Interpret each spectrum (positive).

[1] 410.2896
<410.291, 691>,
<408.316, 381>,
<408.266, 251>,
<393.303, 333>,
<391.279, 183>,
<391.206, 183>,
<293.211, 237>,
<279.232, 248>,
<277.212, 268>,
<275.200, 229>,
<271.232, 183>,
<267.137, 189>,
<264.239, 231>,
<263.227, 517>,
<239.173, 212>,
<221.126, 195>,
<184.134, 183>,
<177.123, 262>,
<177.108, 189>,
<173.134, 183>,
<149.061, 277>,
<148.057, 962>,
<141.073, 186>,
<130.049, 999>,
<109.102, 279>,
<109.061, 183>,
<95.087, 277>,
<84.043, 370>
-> Ion C23H40NO5+, likely [M+H]+ of C23H39NO5; structure open. tR 374 s.

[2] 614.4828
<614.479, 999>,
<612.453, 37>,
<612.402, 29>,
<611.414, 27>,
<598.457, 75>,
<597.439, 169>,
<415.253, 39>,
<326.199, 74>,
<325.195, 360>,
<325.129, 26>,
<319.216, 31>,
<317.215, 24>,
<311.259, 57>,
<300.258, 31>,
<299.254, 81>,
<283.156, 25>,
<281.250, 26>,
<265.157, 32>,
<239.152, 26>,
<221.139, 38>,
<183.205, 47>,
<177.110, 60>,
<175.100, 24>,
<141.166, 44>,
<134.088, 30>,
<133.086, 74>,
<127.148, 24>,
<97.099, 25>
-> Tentative composition C31H68NO10+. tR 402 s.

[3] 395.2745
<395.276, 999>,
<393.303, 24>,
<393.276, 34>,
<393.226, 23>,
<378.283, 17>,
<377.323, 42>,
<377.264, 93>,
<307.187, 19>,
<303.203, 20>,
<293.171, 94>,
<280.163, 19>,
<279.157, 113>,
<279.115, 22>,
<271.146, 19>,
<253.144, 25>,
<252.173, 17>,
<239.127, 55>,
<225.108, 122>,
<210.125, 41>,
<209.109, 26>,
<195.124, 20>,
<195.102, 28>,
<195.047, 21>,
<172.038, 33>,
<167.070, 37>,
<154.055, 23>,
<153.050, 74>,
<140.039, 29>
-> Mass differences fit H2O to 377.264. Tentative formulas, best first: C18H39N2O7+, score 0.28. tR 389 s.

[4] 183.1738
<165.904, 88>,
<165.170, 268>,
<165.126, 952>,
<165.100, 317>,
<147.114, 624>,
<137.138, 116>,
<137.099, 112>,
<123.118, 712> C9H15+ loss of C3H8O,
<121.098, 212>,
<113.121, 130>,
<112.087, 114>,
<109.102, 999> C8H13+ loss of C4H10O,
<109.085, 396>,
<107.098, 102>,
<105.069, 196>,
<100.119, 165>,
<99.080, 105> C6H11O+ loss of C6H12,
<97.969, 133>,
<97.099, 284> C7H13+ loss of C5H10O,
<96.093, 251>,
<95.087, 701> C7H11+ loss of C5H12O,
<95.045, 126>,
<85.101, 403> C6H13+ loss of C6H10O,
<85.081, 114>,
<85.065, 307> C5H9O+ loss of C7H14,
<83.086, 289> C6H11+ loss of C6H12O,
<81.069, 270> C6H9+ loss of C6H14O,
<81.056, 121>
-> Ion C12H23O+, likely [M+H]+ of C12H22O; structure open. tR 374 s.

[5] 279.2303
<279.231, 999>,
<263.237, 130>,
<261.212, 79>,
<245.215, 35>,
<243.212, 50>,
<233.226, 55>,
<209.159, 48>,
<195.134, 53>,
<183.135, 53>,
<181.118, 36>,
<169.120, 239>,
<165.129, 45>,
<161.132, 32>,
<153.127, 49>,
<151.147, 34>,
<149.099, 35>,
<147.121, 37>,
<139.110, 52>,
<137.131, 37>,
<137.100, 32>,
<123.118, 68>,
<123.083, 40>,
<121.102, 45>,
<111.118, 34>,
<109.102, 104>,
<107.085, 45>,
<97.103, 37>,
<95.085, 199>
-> Ion formula C18H31O2+; adduct and structure open. tR 381 s.

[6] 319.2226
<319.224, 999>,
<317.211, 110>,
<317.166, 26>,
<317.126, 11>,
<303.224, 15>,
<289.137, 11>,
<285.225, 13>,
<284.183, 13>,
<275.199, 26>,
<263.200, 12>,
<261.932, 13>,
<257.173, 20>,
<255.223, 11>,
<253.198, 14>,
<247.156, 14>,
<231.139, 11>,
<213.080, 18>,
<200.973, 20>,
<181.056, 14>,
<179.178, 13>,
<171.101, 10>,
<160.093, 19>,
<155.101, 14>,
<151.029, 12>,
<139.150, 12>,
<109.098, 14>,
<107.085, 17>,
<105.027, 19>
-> Ion formula C18H32NaO3+; adduct and structure open. This ion alone may not settle the call. tR 375 s.

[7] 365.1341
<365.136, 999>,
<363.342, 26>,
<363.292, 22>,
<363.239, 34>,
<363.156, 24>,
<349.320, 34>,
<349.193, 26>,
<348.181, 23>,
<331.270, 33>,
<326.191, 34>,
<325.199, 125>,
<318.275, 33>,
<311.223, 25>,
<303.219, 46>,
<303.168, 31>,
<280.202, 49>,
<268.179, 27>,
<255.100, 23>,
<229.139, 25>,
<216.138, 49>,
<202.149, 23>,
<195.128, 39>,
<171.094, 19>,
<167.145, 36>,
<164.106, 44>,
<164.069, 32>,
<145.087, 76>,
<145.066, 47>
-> Tentative composition C20H22NaO5+. This ion alone may not settle the call. tR 401 s.

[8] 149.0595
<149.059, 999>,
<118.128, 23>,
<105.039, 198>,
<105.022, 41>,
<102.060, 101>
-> Tentative composition C9H9O2+. This scan alone may not settle the call. tR 375 s.

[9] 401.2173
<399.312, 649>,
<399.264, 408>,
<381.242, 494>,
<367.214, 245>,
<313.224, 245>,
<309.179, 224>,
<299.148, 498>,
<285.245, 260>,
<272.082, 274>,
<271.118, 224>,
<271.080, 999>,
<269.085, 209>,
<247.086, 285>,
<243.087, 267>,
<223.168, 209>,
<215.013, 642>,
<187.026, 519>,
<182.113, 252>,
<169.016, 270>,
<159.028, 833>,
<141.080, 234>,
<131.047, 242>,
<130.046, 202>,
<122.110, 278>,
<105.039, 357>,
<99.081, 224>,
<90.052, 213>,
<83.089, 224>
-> Ion formula C20H33O8+; adduct and structure open. This scan alone may not settle the call. tR 378 s.

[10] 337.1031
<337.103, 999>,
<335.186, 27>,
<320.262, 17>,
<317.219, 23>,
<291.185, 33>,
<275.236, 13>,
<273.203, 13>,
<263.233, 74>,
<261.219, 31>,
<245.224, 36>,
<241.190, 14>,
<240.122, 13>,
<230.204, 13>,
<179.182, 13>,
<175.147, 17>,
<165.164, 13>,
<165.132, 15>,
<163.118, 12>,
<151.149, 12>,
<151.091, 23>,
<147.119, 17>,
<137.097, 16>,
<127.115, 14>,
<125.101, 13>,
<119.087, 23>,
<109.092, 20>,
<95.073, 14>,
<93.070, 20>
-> Ion formula C18H18NaO5+; adduct and structure open. This ion alone may not settle the call. tR 391 s.

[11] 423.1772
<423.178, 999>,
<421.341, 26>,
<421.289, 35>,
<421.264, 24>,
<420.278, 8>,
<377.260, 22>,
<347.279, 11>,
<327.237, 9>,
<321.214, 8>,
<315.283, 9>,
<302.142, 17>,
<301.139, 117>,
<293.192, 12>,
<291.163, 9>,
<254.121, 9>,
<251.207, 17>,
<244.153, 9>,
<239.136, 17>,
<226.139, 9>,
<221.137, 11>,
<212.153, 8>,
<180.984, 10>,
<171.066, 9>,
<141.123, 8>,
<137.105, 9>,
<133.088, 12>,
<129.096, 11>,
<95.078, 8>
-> Tentative composition C23H28NaO6+. tR 388 s.

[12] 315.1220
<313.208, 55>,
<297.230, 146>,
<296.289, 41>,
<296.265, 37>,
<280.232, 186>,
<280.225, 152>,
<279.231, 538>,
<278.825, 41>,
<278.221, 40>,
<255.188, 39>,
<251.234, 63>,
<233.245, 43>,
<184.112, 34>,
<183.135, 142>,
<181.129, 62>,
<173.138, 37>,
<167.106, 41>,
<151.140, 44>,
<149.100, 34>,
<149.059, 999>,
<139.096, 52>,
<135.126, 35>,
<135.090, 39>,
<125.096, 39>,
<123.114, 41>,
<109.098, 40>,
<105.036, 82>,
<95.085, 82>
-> Tentative composition C18H19O5+. This scan alone may not settle the call. Much of the strong signal is not assigned to this ion. tR 384 s.

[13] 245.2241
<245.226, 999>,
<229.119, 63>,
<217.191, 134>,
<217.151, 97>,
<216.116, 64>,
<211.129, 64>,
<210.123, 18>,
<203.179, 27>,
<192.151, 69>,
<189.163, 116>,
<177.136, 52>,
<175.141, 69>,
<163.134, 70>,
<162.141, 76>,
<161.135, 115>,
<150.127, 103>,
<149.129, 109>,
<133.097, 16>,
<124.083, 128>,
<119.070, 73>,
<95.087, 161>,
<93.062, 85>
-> Mass differences fit C2H4 to 217.191, C3H6 to 203.179, C4H8 to 189.163. Fragments with one fitting formula: 95.087 C7H11+. tR 371 s.

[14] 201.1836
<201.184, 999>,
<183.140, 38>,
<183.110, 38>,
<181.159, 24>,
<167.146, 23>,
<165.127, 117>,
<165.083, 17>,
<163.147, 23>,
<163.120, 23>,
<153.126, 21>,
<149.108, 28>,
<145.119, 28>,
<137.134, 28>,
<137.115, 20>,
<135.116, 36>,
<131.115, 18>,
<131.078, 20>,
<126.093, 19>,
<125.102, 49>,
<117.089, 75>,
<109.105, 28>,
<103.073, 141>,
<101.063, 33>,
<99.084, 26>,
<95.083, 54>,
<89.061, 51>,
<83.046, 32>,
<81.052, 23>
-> Ion formula C12H25O2+; adduct and structure open. This scan alone may not settle the call. tR 374 s.

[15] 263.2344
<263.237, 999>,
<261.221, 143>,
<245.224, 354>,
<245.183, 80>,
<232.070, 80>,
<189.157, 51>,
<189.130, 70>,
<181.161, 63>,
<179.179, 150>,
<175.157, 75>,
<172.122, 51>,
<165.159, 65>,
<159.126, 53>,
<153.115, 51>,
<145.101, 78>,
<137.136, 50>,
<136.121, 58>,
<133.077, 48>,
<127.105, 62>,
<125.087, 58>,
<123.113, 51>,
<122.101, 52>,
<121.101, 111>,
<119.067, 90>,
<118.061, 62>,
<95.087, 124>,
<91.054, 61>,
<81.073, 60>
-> Ion formula C18H31O+; adduct and structure open. This scan alone may not settle the call. tR 383 s.

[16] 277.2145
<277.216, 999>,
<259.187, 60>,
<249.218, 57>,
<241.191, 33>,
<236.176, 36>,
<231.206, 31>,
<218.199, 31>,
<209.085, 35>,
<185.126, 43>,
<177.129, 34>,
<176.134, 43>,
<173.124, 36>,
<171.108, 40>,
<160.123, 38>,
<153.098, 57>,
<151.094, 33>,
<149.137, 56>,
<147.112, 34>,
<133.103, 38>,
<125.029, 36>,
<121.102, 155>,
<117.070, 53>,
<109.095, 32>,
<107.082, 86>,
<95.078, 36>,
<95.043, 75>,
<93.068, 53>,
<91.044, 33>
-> Tentative composition C18H29O2+. tR 372 s.

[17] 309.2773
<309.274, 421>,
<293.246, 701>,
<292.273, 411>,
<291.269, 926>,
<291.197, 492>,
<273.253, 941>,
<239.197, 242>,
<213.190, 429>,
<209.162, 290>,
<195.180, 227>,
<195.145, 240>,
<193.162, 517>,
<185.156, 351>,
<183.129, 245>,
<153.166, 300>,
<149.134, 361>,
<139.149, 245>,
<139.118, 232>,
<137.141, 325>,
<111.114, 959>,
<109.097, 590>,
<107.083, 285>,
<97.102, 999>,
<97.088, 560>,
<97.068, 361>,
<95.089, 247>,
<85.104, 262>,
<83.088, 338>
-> Ion formula C20H37O2+; adduct and structure open. Much of the strong signal is not assigned to this ion. tR 398 s.

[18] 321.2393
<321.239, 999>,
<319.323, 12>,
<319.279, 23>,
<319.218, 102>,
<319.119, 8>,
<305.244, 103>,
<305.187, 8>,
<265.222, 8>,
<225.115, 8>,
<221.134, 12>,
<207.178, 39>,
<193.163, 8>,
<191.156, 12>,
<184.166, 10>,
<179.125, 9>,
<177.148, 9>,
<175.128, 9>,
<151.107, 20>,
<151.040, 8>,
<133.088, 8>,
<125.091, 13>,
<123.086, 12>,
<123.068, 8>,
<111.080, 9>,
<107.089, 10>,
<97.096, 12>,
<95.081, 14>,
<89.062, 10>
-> Ion formula C18H34NaO3+; adduct and structure open. This ion alone may not settle the call. tR 398 s.

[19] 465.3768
<465.377, 999> C25H53O7+ precursor,
<463.372, 68>,
<463.303, 127>,
<463.273, 84>,
<450.359, 133>,
<450.296, 52>,
<432.326, 46>,
<423.262, 62>,
<315.286, 86> C19H39O3+ loss of C6H14O4,
<295.222, 53>,
<284.176, 79>,
<283.174, 701> C12H27O7+ loss of C13H26,
<277.220, 76>,
<271.265, 69> C17H35O2+ loss of C8H18O5,
<271.232, 60>,
<263.227, 47>,
<242.217, 44>,
<239.144, 50>,
<227.232, 55>,
<221.142, 133>,
<195.126, 61>,
<193.116, 61>,
<183.204, 52>,
<177.111, 494>,
<133.086, 386>,
<113.132, 59> C8H17+,
<113.098, 47> C7H13O+,
<89.065, 97>
-> Ion C25H53O7+, likely [M+H]+ of C25H52O7; structure open. tR 405 s.
Chance of each structure for C25H52O7 [M+H]+: CCCCCCCCCCCCCOCCOCCOCCOCCOCCOCCO (29%); CCCCCCCCC(CCCC)OCCOCCOCCOCCOCCOCCO (7%); CCCCCCCC(CCCCC)OCCOCCOCCOCCOCCOCCO (6%); CC(C)CCCCCCCCCCOCCOCCOCCOCCOCCOCCO (4%); CCCCCCC(CCCCC)COCCOCCOCCOCCOCCOCCO (4%); not listed (50%)

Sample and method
Source given for the study: environmental samples
Mass spectrometer: maXis
Treatment: cadaver decomposition
Method: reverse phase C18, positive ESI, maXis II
Setting: semi-arid steppe facility
Material: soil swab near human cadaver
Project: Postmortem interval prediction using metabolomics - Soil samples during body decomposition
